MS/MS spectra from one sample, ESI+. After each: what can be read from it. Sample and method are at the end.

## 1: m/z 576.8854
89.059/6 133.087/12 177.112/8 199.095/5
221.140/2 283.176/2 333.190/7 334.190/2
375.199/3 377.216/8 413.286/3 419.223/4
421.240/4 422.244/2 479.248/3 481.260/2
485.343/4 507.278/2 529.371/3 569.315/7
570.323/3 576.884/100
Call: Low-mass fragments fit 133.087 C6H13O3+, 89.059 C4H9O2+. Often a marker: 133.087 (polyethylene glycol unit), 89.059 (polyethylene glycol unit); isomers are possible. No formula scored well. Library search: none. RT 490 s.

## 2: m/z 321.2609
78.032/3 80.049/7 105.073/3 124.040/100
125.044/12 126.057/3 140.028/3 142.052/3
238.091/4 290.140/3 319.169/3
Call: Low-mass fragments fit 80.049 C5H6N+. No formula scored well. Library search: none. RT 497 s.

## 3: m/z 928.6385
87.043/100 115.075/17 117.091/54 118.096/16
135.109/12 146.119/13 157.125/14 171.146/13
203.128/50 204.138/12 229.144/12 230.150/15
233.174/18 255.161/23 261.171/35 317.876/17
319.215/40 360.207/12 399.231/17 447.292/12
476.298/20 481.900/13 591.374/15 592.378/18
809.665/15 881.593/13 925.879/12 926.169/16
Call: Low-mass fragments fit 146.119 C7H16NO2+, 87.043 C4H7O2+. No formula scored well. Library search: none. RT 560 s.

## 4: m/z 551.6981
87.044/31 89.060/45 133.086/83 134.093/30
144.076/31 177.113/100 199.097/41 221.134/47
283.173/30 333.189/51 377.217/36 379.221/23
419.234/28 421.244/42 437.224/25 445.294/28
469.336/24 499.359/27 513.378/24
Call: Low-mass fragments fit 144.076 C5H10N3O2+, 89.060 C4H9O2+, 87.044 C4H7O2+. Often a marker: 89.060 (polyethylene glycol unit); isomers are possible. No formula scored well. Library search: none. RT 476 s.

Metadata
Source: Homo sapiens
Acquired on: maXis
Study design: Skin swab metabolomics from transplant recipients on immunosuppressant therapy. Swabs were taken from face, hand and axilla at two visits (clinic ). The design supports comparing body sites within the same subjects.
Material: axilla skin swab
Extract: methanol 100%
Treatment: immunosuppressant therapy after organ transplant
Time: lab visit
Side: Right
Method: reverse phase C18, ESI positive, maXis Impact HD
Clinical group: transplant recipients, chronic illness
Data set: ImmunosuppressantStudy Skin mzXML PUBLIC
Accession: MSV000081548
